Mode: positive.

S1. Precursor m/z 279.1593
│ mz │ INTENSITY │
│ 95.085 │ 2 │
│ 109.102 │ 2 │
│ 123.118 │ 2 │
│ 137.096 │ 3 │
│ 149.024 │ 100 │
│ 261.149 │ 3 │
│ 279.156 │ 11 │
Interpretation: Tentatively Dibutyl phthalate, CCCCOC(=O)c1ccccc1C(=O)OCCCC or a related isomer (C16H22O4, [M+H]+). (p = 0.52). Elutes at 11.0 min.
Assigned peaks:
  149.024 C8H5O3+ loss of C8H18O
Structure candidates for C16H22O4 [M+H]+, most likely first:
  Dibutyl phthalate, CCCCOC(=O)c1ccccc1C(=O)OCCCC 52%
  Diisobutyl phthalate, CC(C)COC(=O)c1ccccc1C(=O)OCC(C)C 7%
  MEHP, CCCCC(CC)COC(=O)c1ccccc1C(=O)O 5%
  not listed 36%

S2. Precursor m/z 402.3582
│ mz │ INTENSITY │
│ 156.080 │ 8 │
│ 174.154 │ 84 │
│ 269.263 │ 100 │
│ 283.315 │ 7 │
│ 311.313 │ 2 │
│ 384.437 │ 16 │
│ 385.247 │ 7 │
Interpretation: Ion formula C23H48NO4+; adduct and structure open. This scan alone may not settle the call. Elutes at 10.4 min.

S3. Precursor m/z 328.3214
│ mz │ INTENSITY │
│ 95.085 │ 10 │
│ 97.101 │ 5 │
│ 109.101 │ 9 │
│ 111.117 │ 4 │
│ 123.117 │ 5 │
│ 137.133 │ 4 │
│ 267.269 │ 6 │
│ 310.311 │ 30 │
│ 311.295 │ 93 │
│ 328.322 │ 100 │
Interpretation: Likely NAE 18:0, CCCCCCCCCCCCCCCCCC(=O)NCCO or a close isomer (C20H41NO2, [M+H]+). (p = 0.70). Elutes at 10.8 min.
Assigned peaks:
  95.085 C7H11+
  97.101 C7H13+
  109.101 C8H13+
  123.117 C9H15+
  137.133 C10H17+ loss of C10H25NO2
  267.269 C18H35O+ loss of C2H7NO
  310.311 C20H40NO+ loss of H2O
  311.295 C20H39O2+ loss of NH3
  328.322 C20H42NO2+ precursor
Structure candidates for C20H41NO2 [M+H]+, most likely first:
  NAE 18:0, CCCCCCCCCCCCCCCCCC(=O)NCCO 70%
  not listed 30%

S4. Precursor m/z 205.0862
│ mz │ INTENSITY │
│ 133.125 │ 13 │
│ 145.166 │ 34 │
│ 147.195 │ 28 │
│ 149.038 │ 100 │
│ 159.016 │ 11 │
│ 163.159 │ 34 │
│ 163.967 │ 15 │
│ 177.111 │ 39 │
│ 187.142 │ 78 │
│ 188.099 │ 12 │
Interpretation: Ion formula C12H13O3+; adduct and structure open. Much of the strong signal is not assigned to this ion. Elutes at 10.2 min.

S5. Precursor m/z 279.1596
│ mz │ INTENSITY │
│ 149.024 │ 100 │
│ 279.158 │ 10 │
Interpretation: Tentatively Dibutyl phthalate, CCCCOC(=O)c1ccccc1C(=O)OCCCC or a related isomer (C16H22O4, [M+H]+). Likely class: Benzene and substituted derivatives. (p = 0.52). Elutes at 10.4 min.
Assigned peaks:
  149.024 C8H5O3+ loss of C8H18O
  279.158 C16H23O4+ precursor
Structure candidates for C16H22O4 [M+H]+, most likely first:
  Dibutyl phthalate, CCCCOC(=O)c1ccccc1C(=O)OCCCC 52%
  Diisobutyl phthalate, CC(C)COC(=O)c1ccccc1C(=O)OCC(C)C 7%
  MEHP, CCCCC(CC)COC(=O)c1ccccc1C(=O)O 5%
  not listed 36%

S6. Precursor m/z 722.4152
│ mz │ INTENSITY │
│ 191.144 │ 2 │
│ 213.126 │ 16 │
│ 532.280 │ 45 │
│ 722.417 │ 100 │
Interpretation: [M+Na]+ of C42H57N3O6; best candidate, uncertain: Antioxidant TH-1790, Cc1cc(C(C)(C)C)c(O)c(C)c1Cn1c(=O)n(Cc2c(C)cc(C(C)(C)C)c(O)c2C)c(=O)n(Cc2c(C)cc(C(C)(C)C)c(O)c2C)c1=O. (p = 0.57). Elutes at 10.5 min.
Assigned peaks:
  191.144 C13H19O+
  213.126 C13H18NaO+
  722.417 C42H57N3NaO6+ precursor
Structure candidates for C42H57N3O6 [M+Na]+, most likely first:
  Antioxidant TH-1790, Cc1cc(C(C)(C)C)c(O)c(C)c1Cn1c(=O)n(Cc2c(C)cc(C(C)(C)C)c(O)c2C)c(=O)n(Cc2c(C)cc(C(C)(C)C)c(O)c2C)c1=O 57%
  CCc1cc(Cn2c(=O)n(Cc3cc(CC)c(O)c(C(C)(C)C)c3)c(=O)n(Cc3cc(CC)c(O)c(C(C)(C)C)c3)c2=O)cc(C(C)(C)C)c1O 4%
  CC(C)c1cc(Cn2c(=O)n(Cc3cc(C(C)C)c(O)c(C(C)C)c3)c(=O)n(Cc3cc(C(C)C)c(O)c(C(C)C)c3)c2=O)cc(C(C)C)c1O 4%
  not listed 35%

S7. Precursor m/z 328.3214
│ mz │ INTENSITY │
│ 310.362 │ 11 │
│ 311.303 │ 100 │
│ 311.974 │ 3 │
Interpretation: Ion formula C20H42NO2+; adduct and structure open. Much of the strong signal is not assigned to this ion. Elutes at 10.8 min.

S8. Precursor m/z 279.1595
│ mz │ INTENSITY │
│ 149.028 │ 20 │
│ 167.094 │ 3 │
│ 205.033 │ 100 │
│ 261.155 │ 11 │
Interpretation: Ion formula probably C16H23O4+. Much of the strong signal is not assigned to this ion. Elutes at 10.6 min.

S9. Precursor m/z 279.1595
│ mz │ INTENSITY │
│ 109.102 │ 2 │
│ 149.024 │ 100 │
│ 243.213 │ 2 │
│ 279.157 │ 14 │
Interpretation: Tentatively Dibutyl phthalate, CCCCOC(=O)c1ccccc1C(=O)OCCCC or a related isomer (C16H22O4, [M+H]+). (p = 0.52). Elutes at 10.6 min.
Assigned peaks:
  149.024 C8H5O3+ loss of C8H18O
  279.157 C16H23O4+ precursor
Structure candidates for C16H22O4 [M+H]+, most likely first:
  Dibutyl phthalate, CCCCOC(=O)c1ccccc1C(=O)OCCCC 52%
  Diisobutyl phthalate, CC(C)COC(=O)c1ccccc1C(=O)OCC(C)C 7%
  MEHP, CCCCC(CC)COC(=O)c1ccccc1C(=O)O 5%
  not listed 36%

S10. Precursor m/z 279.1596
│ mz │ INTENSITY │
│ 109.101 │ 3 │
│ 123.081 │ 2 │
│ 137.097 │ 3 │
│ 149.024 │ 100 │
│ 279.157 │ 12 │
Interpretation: Tentatively Dibutyl phthalate, CCCCOC(=O)c1ccccc1C(=O)OCCCC or a related isomer (C16H22O4, [M+H]+). Likely class: Benzene and substituted derivatives. (p = 0.51). Elutes at 10.3 min.
Assigned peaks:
  149.024 C8H5O3+ loss of C8H18O
  279.157 C16H23O4+ precursor
Structure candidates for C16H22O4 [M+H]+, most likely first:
  Dibutyl phthalate, CCCCOC(=O)c1ccccc1C(=O)OCCCC 51%
  Diisobutyl phthalate, CC(C)COC(=O)c1ccccc1C(=O)OCC(C)C 7%
  MEHP, CCCCC(CC)COC(=O)c1ccccc1C(=O)O 5%
  not listed 37%

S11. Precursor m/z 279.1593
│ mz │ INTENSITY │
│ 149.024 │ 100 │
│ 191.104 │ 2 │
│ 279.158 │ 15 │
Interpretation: Tentatively Dibutyl phthalate, CCCCOC(=O)c1ccccc1C(=O)OCCCC or a related isomer (C16H22O4, [M+H]+). (p = 0.52). Elutes at 10.8 min.
Assigned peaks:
  149.024 C8H5O3+ loss of C8H18O
  279.158 C16H23O4+ precursor
Structure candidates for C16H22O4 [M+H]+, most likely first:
  Dibutyl phthalate, CCCCOC(=O)c1ccccc1C(=O)OCCCC 52%
  Diisobutyl phthalate, CC(C)COC(=O)c1ccccc1C(=O)OCC(C)C 7%
  MEHP, CCCCC(CC)COC(=O)c1ccccc1C(=O)O 5%
  not listed 36%

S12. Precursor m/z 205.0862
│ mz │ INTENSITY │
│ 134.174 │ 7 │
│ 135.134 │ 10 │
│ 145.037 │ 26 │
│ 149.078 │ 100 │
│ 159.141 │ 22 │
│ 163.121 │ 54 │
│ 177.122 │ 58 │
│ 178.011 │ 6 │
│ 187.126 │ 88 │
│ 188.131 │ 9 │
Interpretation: Ion formula probably C12H13O3+. This scan alone may not settle the call. Much of the strong signal is not assigned to this ion. Elutes at 10.4 min.

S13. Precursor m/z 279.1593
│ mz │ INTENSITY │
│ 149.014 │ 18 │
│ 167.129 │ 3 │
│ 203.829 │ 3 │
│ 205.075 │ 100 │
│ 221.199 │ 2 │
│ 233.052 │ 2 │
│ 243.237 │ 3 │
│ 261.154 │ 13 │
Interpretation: Ion formula C16H23O4+; adduct and structure open. This scan alone may not settle the call. Much of the strong signal is not assigned to this ion. Elutes at 10.8 min.

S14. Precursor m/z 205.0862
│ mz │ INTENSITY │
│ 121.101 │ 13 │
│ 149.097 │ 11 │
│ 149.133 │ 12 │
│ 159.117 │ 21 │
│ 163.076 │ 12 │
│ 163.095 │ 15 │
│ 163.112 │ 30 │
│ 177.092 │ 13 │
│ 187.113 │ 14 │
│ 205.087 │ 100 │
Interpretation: Ion formula probably C12H13O3+. This scan alone may not settle the call. Elutes at 10.3 min.

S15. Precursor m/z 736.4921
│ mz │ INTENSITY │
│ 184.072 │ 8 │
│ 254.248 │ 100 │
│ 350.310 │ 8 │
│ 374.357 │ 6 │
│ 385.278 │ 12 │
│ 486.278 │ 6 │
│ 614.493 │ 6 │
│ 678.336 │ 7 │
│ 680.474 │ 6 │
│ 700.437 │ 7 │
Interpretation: Tentatively CCC=CCC=CCC=CCC=CCC=CCC=CCCC(=O)OCC(O)COP(=O)(O)OCCNC(=O)CCCCCCCCCCCCC or a related isomer (C41H70NO8P, [M+H]+). (p = 0.51). Elutes at 10.8 min.
Assigned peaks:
  254.248 C16H32NO+
  385.278 C28H35N+•
Structure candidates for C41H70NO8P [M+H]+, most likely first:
  CCC=CCC=CCC=CCC=CCC=CCC=CCCC(=O)OCC(O)COP(=O)(O)OCCNC(=O)CCCCCCCCCCCCC 34%
  not listed 66%

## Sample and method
Species: Homo sapiens
MS platform: LTQ Velos ETD
Material: cerebrospinal fluid
Method: LC-MS/MS lipidomics, positive mode
Clinical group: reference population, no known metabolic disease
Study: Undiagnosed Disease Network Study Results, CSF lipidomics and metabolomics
